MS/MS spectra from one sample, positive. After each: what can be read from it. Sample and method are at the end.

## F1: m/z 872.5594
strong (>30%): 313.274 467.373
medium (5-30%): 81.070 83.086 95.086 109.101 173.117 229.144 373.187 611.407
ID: Fragments with one fitting formula: 109.101 C8H13+, 95.086 C7H11+, 83.086 C6H11+, 81.070 C6H9+. tR 6.3 min.

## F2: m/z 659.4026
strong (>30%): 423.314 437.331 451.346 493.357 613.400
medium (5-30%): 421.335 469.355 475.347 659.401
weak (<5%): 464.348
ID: Formula candidates: C33H60N2O9P+ (89% of fragment height). tR 6.3 min.

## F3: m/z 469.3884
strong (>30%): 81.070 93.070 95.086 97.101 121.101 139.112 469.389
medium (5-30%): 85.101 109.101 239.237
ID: Tentative composition C28H53O5+. Confidence 0.61. tR 6.4 min.
Fragment ions: 469.389 precursor | 239.237 C16H31O+ | 139.112 C9H15O+ | 109.101 C8H13+ | 97.101 C7H13+ | 95.086 C7H11+ | 93.070 C7H9+ | 85.101 C6H13+ | 81.070 C6H9+

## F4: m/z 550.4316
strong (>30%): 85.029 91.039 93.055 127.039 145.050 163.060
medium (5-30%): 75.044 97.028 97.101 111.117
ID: C29H60NO8+; most likely C29H56O8 as [M+NH4]+. No structure assigned. Confidence 0.88. tR 6.4 min.
Chance of each structure for C29H56O8 [M+NH4]+: CC(=CCOCC(O)COC1OC(CO)C(O)C(O)C1O)CCCC(C)CCCC(C)CCCC(C)C (in silico) (0.16) | CC(=CCOCC(CO)OC1OC(CO)C(O)C(O)C1O)CCCC(C)CCCC(C)CCCC(C)C (in silico) (0.04) | something else (0.80)
Fragment ions: 163.060 C6H11O5+ | 145.050 C6H9O4+ | 127.039 C6H7O3+ | 111.117 C8H15+ | 97.101 C7H13+ | 97.028 C5H5O2+ | 93.055 C3H9O3+ | 91.039 C3H7O3+ | 85.029 C4H5O2+ | 75.044 C3H7O2+

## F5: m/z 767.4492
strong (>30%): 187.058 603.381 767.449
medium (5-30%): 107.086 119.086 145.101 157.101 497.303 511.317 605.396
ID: C46H64NaO8+; most likely C46H64O8 as [M+Na]+. No structure assigned. Confidence 0.86. tR 6.4 min.
Fragment ions: 767.449 precursor | 605.396 C40H54NaO3+ | 603.381 C40H52NaO3+ | 511.317 C33H44NaO3+ | 187.058 C6H12NaO5+ | 157.101 C12H13+ | 145.101 C11H13+ | 119.086 C9H11+ | 107.086 C8H11+

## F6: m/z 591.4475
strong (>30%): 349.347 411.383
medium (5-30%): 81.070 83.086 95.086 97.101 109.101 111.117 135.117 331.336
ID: Neutral losses: C6H12O6 to 411.383. Formula candidates: C32H63O9+ (88% of fragment height); C33H59N4O5+ (95% of fragment height). Top candidate: [M+H]+ of C32H62O9. Assuming C32H63O9+: peaks explained: 411.383 C26H51O3+, 349.347 C24H45O+, 135.117 C10H15+, 111.117 C8H15+, 109.101 C8H13+, 97.101 C7H13+, 95.086 C7H11+, 83.086 C6H11+, 81.070 C6H9+. tR 6.5 min.

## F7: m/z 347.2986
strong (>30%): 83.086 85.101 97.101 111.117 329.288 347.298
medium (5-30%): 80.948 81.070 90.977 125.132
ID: C20H43O2S+; most likely C20H42O2S as [M+H]+. No structure assigned. Confidence 0.71. tR 6.5 min.
Fragment ions: 347.298 precursor | 329.288 C20H41OS+ (H2O lost) | 125.132 C9H17+ | 111.117 C8H15+ | 97.101 C7H13+ | 85.101 C6H13+ | 83.086 C6H11+ | 81.070 C6H9+

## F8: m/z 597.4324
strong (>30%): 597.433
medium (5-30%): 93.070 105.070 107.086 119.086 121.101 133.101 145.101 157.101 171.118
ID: Tentative composition C41H57O3+. Confidence 0.54. tR 6.6 min.
Fragment ions: 597.433 precursor | 171.118 C13H15+ | 157.101 C12H13+ | 145.101 C11H13+ | 133.101 C10H13+ | 119.086 C9H11+ | 107.086 C8H11+ | 105.070 C8H9+ | 93.070 C7H9+

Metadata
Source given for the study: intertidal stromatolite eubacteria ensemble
Acquired on: Q Exactive
Preparation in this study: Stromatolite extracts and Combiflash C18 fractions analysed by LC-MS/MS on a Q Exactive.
Sample metadata: setting: intertidal pool
Study: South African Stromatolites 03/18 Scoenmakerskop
